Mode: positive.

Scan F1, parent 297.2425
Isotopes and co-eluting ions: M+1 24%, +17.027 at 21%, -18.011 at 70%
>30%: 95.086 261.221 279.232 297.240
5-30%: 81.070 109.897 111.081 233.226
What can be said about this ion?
Mass differences fit H2O to 279.232, 2 H2O to 261.221, CH2O2 + H2O to 233.226. Fragments with one fitting formula: 111.081 C7H11O+, 95.086 C7H11+, 81.070 C6H9+. No confident formula. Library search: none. Observed at 2.1 min. Collision energy 25.

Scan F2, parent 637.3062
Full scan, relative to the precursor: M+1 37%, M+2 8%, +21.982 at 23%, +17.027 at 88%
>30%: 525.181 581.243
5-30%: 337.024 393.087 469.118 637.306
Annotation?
Ion formula probably C33H51O8P2+. This ion alone may not settle the call. Observed at 2.1 min. Collision energy 25.

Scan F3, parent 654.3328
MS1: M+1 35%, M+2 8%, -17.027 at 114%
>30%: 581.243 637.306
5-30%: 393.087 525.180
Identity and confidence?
Ion formula probably C33H54NO8P2+. Observed at 2.1 min. Collision energy 25.

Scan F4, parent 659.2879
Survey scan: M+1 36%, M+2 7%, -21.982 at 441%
>30%: 659.288 [C33H50NaO8P2+ precursor]
<5%: 89.060 117.092 [C6H13O2+] 130.907 133.087 373.104
Best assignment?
[M+Na]+ of C33H50O8P2; best candidate, uncertain: CC(C)(C)c1ccc(OP2(=O)OCC3(CO2)COP(=O)(Oc2ccc(C(C)(C)C)cc2C(C)(C)C)OC3)c(C(C)(C)C)c1. This ion alone may not settle the call. (p = 0.58). Observed at 2.1 min. Collision energy 25.

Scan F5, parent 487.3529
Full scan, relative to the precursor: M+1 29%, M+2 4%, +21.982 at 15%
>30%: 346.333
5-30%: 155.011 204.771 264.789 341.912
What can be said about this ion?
Formula candidates: C29H47N2O4+, score 0.14. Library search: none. Observed at 2.1 min. Collision energy 25.

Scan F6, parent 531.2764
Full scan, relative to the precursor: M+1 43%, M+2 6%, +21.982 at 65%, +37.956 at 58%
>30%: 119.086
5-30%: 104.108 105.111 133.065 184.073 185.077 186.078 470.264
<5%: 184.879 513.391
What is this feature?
Fragments with one fitting formula: 119.086 C9H11+, 104.108 C5H14NO+. Commonly read as 104.108 (choline), though other structures fit. No confident formula. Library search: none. Observed at 2.1 min. Collision energy 25.

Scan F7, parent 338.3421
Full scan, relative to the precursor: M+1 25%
>30%: 88.113 [C5H14N+] 338.343 [C22H44NO+ precursor]
5-30%: 81.070 [C6H9+] 83.086 [C6H11+] 85.102 [C6H13+] 97.102 [C7H13+] 111.118 [C8H15+] 125.133 [C9H17+] 303.305 [C22H39+ loss of H2O + NH3] 321.316 [C22H41O+ loss of NH3]
What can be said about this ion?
Likely the lipid FA 22:1 amide (C22H43NO, [M+H]+). (p = 0.81). Observed at 2.2 min. Collision energy 25.

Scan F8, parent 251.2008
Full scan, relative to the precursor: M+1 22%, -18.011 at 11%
>30%: 215.180 [C16H23+ loss of 2 H2O] 233.190 241.988 251.202 [C16H27O2+ precursor]
5-30%: 81.071 [C6H9+ loss of C10H18O2] 93.070 [C7H9+ loss of C9H18O2] 95.086 [C7H11+ loss of C9H16O2] 119.086 [C9H11+ loss of C7H16O2] 121.102 [C9H13+ loss of C7H14O2] 133.101 [C10H13+ loss of C6H14O2]
Annotation?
Ion formula C16H27O2+; adduct and structure open. (p = 0.91). Observed at 2.2 min. Collision energy 25.

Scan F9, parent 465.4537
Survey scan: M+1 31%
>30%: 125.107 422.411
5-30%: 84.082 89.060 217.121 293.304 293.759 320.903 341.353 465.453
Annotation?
Fragments with one fitting formula: 125.107 C7H13N2+, 89.060 C4H9O2+, 84.082 C5H10N+. Commonly read as 84.082 (lysine or pipecolate immonium), though other structures fit. Formula candidates: C28H57N4O+, score 0.31. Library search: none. Observed at 2.2 min. Collision energy 25.

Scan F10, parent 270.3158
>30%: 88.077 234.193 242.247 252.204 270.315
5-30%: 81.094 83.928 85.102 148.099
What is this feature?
Ion formula C18H40N+; adduct and structure open. A better scan would help confirm this. The spectrum may be mixed. Observed at 2.2 min. Collision energy 25.

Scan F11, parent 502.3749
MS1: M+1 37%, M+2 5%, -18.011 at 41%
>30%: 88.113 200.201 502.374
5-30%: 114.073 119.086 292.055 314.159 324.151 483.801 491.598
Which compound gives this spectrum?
Fragments with one fitting formula: 119.086 C9H11+, 88.113 C5H14N+. No confident formula. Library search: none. Observed at 2.2 min. Collision energy 25.

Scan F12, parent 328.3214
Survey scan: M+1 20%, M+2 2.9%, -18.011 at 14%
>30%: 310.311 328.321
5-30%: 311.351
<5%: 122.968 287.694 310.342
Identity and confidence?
Ion formula C20H42NO2+; adduct and structure open. Observed at 2.2 min. Collision energy 25.

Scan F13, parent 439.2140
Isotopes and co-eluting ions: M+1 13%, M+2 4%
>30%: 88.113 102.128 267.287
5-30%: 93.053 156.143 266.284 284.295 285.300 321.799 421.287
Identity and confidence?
Fragments with one fitting formula: 102.128 C6H16N+, 88.113 C5H14N+. No confident formula. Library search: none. Observed at 2.2 min. Collision energy 25.

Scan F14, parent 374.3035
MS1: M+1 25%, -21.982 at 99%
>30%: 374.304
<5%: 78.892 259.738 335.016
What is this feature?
Ion formula C22H41NNaO2+; adduct and structure open. This ion alone may not settle the call. Observed at 2.2 min. Collision energy 25.

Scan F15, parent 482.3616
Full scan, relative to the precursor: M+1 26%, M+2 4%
>30%: 104.108 [C5H14NO+]
5-30%: 86.097 [C5H12N+] 89.060 133.086 184.074 [C5H15NO4P+] 421.210 482.361 [C24H53NO6P+ precursor]
<5%: 125.000 167.980 283.176
What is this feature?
A weak lead: LPC O-16:0, C24H52NO6P, [M+H]+. (p = 0.67). Observed at 2.2 min. Collision energy 25.

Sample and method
Source: Homo sapiens
Mass spectrometer: Thermo Q Exactive Orbitrap
Run details: blank injection
Material: renal cancer cells
Strain: RCC4
Method: positive ion mode
Genotype: control shRNA (shNC)
Extract: methanol-chloroform lipid extraction
Medium: DMEM with 10% fetal bovine serum
Study: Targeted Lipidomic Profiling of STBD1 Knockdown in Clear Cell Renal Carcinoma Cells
